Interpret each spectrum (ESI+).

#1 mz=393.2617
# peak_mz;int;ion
57.070;0.10;C4H9+
69.070;0.13;C5H9+
83.086;0.09;C6H11+
91.889;0.08;
95.086;0.20;C7H11+
99.081;0.08;C6H11O+
107.086;0.13;C8H11+
109.101;0.39;C8H13+
119.086;0.08;C9H11+
121.101;0.10;
123.081;0.32;
123.117;0.10;C9H15+
137.096;0.11;
149.024;0.47;
149.133;0.09;C11H17+
150.027;0.32;
151.148;0.09;C11H19+
277.178;0.11;C15H26NaO3+
319.225;0.21;C18H32NaO3+
333.241;0.36;C19H34NaO3+
334.244;0.09;
393.261;1.00;C21H38NaO5+ (precursor)
Result: Ion C21H38NaO5+, likely [M+Na]+ of C21H38O5; structure open. Estimated probability 0.86. Retention time: 326 s.

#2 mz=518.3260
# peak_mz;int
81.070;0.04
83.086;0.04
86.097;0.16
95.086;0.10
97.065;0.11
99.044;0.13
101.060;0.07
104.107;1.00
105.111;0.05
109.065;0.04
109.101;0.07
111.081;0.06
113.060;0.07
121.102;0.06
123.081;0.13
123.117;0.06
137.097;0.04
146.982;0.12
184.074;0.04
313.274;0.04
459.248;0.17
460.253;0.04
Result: By mass alone: 123.117 C9H15+, 113.060 C6H9O2+, 111.081 C7H11O+, 109.101 C8H13+, 104.107 C5H14NO+, 101.060 C5H9O2+, 99.044 C5H7O2+, 97.065 C6H9O+, 95.086 C7H11+, 86.097 C5H12N+. Often a marker: 104.107 (choline); isomers are possible. Candidate ion formulas, none certain: C33H44NO4+ (81% of fragment height). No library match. Retention time: 315 s.

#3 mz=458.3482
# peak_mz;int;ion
69.070;0.54;C5H9+
81.070;0.27;C6H9+
83.086;0.40;C6H11+
93.070;0.23;C7H9+
95.086;0.68;C7H11+
97.065;0.72;C6H9O+
99.044;0.46;C5H7O2+
99.081;0.29;C6H11O+
101.060;0.25;C5H9O2+
107.086;0.30;C8H11+
109.065;0.24;C7H9O+
109.101;1.00;C8H13+
111.081;0.41;C7H11O+
113.060;0.54;C6H9O2+
119.086;0.76;C9H11+
121.102;0.46;
123.081;0.60;
123.117;0.71;C9H15+
125.096;0.28;C8H13O+
135.117;0.24;C10H15+
137.097;0.26;
149.133;0.26;C11H17+
Result: Ion C25H48NO6+, likely [M+NH4]+ of C25H44O6; structure open. Estimated probability 0.87. Retention time: 320 s.

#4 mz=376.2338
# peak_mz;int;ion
55.055;0.64;C4H7+
57.034;0.32;C3H5O+
69.070;0.39;C5H9+
71.049;0.30;C4H7O+
83.086;0.39;C6H11+
91.889;0.28;
95.086;0.65;C7H11+
97.065;1.00;C6H9O+
99.044;0.75;C5H7O2+
101.060;0.48;C5H9O2+
107.086;0.38;C8H11+
109.065;0.25;C7H9O+
109.101;0.90;C8H13+
111.081;0.25;C7H11O+
113.060;0.85;C6H9O2+
115.075;0.29;C6H11O2+
121.101;0.29;
123.080;0.72;
123.117;0.59;C9H15+
131.071;0.35;C6H11O3+
141.091;0.31;C8H13O2+
287.234;0.27;
Result: Best ion formula, uncertain: C18H34NO7+. A better scan would help confirm this. Estimated probability 0.74. Retention time: 325 s.

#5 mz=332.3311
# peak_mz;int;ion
55.055;0.07;C4H7+
58.066;0.06;C3H8N+
69.070;0.15;C5H9+
81.070;0.07;C6H9+
83.086;0.14;C6H11+
91.054;0.04;C7H7+
95.086;0.11;C7H11+
97.065;0.16;
99.044;0.17;
101.060;0.08;
107.086;0.06;C8H11+
109.101;0.20;C8H13+
115.076;0.07;
119.086;1.00;C9H11+
120.089;0.08;
121.101;0.05;
123.081;0.06;
123.117;0.25;C9H15+
125.060;0.04;
128.954;0.05;
212.237;0.21;C14H30N+
332.331;0.42;C23H42N+ (precursor)
Result: Tentatively dodecyl-[(4-ethylphenyl)methyl]-dimethylazanium, CCCCCCCCCCCC[N+](C)(C)Cc1ccc(CC)cc1 or a related isomer (C23H42N, [M]+). Estimated probability 0.51. Retention time: 315 s.
Candidates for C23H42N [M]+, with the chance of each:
  dodecyl-[(4-ethylphenyl)methyl]-dimethylazanium, CCCCCCCCCCCC[N+](C)(C)Cc1ccc(CC)cc1 (35%)
  other (65%)

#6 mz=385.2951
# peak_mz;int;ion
55.055;0.19;C4H7+
57.070;0.19;C4H9+
69.070;0.61;C5H9+
81.070;0.24;C6H9+
83.086;0.42;C6H11+
95.086;0.57;C7H11+
97.065;0.27;C6H9O+
97.101;0.21;C7H13+
107.086;0.36;C8H11+
109.101;1.00;C8H13+
111.044;0.30;C6H7O2+
111.081;0.21;C7H11O+
111.117;0.25;C8H15+
113.060;0.21;C6H9O2+
121.101;0.51;
123.081;0.34;
123.117;0.69;C9H15+
125.096;0.32;C8H13O+
135.117;0.24;C10H15+
137.096;0.21;
149.133;0.41;C11H17+
151.148;0.22;C11H19+
Result: Ion C22H41O5+, likely [M+H]+ of C22H40O5; structure open. Estimated probability 0.86. Retention time: 325 s.

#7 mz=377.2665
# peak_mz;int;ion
55.055;0.12;C4H7+
57.034;0.07;C3H5O+
69.070;0.13;C5H9+
71.050;0.08;C4H7O+
73.065;0.12;C4H9O+
81.070;0.07;C6H9+
83.086;0.11;C6H11+
95.086;0.17;C7H11+
97.065;0.24;C6H9O+
99.044;0.24;C5H7O2+
101.060;0.09;C5H9O2+
107.086;0.07;C8H11+
109.101;0.26;C8H13+
113.060;0.07;C6H9O2+
115.076;0.10;C6H11O2+
123.080;0.22;
123.117;0.09;C9H15+
149.133;0.09;C11H17+
319.225;0.53;C18H32NaO3+
320.228;0.08;
359.259;0.07;
377.267;1.00;C21H38NaO4+ (precursor)
Result: Best ion formula, uncertain: C21H38NaO4+. A better scan would help confirm this. Estimated probability 0.70. Retention time: 316 s.

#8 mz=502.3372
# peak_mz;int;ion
55.055;0.15;C4H7+
69.070;0.38;C5H9+
81.070;0.19;C6H9+
83.086;0.31;C6H11+
95.086;0.66;C7H11+
97.065;1.00;C6H9O+
99.044;0.44;C5H7O2+
99.081;0.23;C6H11O+
101.060;0.27;C5H9O2+
107.086;0.21;C8H11+
109.065;0.18;C7H9O+
109.101;0.59;C8H13+
111.081;0.19;C7H11O+
113.060;0.29;C6H9O2+
115.076;0.45;C6H11O2+
121.101;0.40;
123.081;0.89;
123.117;0.37;C9H15+
125.096;0.15;C8H13O+
137.096;0.23;
141.091;0.17;C8H13O2+
149.133;0.16;C11H17+
Result: Ion C26H48NO8+, likely [M+NH4]+ of C26H44O8; structure open. Estimated probability 0.84. Retention time: 310 s.

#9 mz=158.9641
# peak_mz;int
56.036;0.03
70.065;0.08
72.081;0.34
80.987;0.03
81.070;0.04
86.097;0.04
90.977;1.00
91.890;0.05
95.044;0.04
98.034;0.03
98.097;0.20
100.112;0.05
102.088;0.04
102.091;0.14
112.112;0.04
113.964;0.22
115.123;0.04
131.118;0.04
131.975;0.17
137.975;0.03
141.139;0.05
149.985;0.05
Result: Formula: undetermined. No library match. Retention time: 326 s.

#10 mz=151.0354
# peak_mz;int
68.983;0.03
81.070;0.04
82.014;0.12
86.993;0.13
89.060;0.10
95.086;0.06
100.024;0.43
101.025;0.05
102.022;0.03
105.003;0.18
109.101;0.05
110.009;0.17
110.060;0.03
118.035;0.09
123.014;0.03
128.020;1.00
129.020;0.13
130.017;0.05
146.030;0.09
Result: Reads as magnesium adduct ion (MgC5H7N2O2+). Estimated probability 0.79. Retention time: 324 s.

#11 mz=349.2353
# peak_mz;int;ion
67.055;0.04;C5H7+
69.070;0.06;C5H9+
81.070;0.05;C6H9+
82.945;0.04;
83.086;0.06;C6H11+
90.977;0.06;
95.086;0.09;C7H11+
97.065;0.04;C6H9O+
97.101;0.03;C7H13+
99.044;0.04;C5H7O2+
99.081;0.03;C6H11O+
107.086;0.03;C8H11+
109.101;0.10;C8H13+
115.076;0.05;C6H11O2+
119.086;0.06;C9H11+
121.101;0.07;
123.081;0.12;
133.102;0.05;C10H13+
137.096;0.04;
151.112;0.04;C10H15O+
179.107;0.03;C11H15O2+
349.235;1.00;C19H34NaO4+ (precursor)
Result: Ion C19H34NaO4+, likely [M+Na]+ of C19H34O4; structure open. Another ion of the same compound would help confirm this. Estimated probability 0.77. Retention time: 314 s.

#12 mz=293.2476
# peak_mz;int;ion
67.055;0.53;C5H7+
69.070;0.22;C5H9+
80.948;0.21;
81.070;0.78;C6H9+
83.086;0.24;C6H11+
90.977;1.00;
93.070;0.15;C7H9+
95.086;0.86;C7H11+
107.086;0.25;C8H11+
109.101;0.57;C8H13+
119.086;0.18;C9H11+
121.101;0.28;
123.081;0.27;
123.117;0.29;C9H15+
135.117;0.13;C10H15+
137.096;0.13;
137.133;0.16;C10H17+
147.117;0.14;C11H15+
149.133;0.26;C11H17+
158.964;0.49;
161.132;0.18;C12H17+
277.216;0.13;C18H29O2+
Result: Ion formula C19H33O2+; adduct and structure open. Estimated probability 1.00. Retention time: 319 s.

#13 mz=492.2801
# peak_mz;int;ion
55.055;0.14;C4H7+
57.034;0.16;C3H5O+
59.050;0.11;C3H7O+
69.070;0.09;C5H9+
71.086;0.09;C5H11+
73.065;0.14;C4H9O+
81.070;0.10;C6H9+
85.065;0.15;C5H9O+
89.060;0.22;C4H9O2+
95.085;0.23;C7H11+
97.065;0.53;C6H9O+
99.044;1.00;C5H7O2+
101.060;0.10;C5H9O2+
109.101;0.12;C8H13+
111.081;0.24;C7H11O+
113.060;0.24;C6H9O2+
115.076;0.18;C6H11O2+
121.102;0.10;
123.081;0.28;
133.086;0.18;C6H13O3+
157.086;0.12;C8H13O3+
288.923;0.10;
Result: Best ion formula, uncertain: C23H42NO10+. Estimated probability 0.77. Retention time: 314 s.

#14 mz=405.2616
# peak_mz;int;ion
55.055;0.14;C4H7+
67.055;0.13;C5H7+
69.070;0.19;C5H9+
81.070;0.14;C6H9+
83.086;0.10;C6H11+
85.065;0.09;C5H9O+
95.086;0.32;C7H11+
97.065;0.23;C6H9O+
99.044;0.20;C5H7O2+
99.081;0.12;C6H11O+
101.060;0.16;C5H9O2+
107.086;0.13;C8H11+
109.101;0.27;C8H13+
113.060;0.17;C6H9O2+
121.102;0.11;
123.081;0.22;
123.117;0.18;C9H15+
317.245;0.51;C19H34NaO2+
318.249;0.13;
343.262;0.15;C21H36NaO2+
387.251;0.26;C22H36NaO4+
405.261;1.00;C22H38NaO5+ (precursor)
Result: Ion C22H38NaO5+, likely [M+Na]+ of C22H38O5; structure open. Estimated probability 0.89. Retention time: 313 s.

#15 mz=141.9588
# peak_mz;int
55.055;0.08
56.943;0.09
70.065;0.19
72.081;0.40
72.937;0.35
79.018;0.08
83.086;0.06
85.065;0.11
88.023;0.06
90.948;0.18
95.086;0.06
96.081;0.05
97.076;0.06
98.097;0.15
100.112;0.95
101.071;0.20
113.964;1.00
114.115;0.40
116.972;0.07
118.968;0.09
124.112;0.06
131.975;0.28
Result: Losses from the precursor: CO to 113.964. Formula: undetermined. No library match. Retention time: 326 s.

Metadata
Sample origin: Mus musculus
Mass spectrometer: Q Exactive
Material: feces
Treatment: mono-colonized with Prevotella copri
Study: Mono-Colonized GF Reporter Mice
Accession: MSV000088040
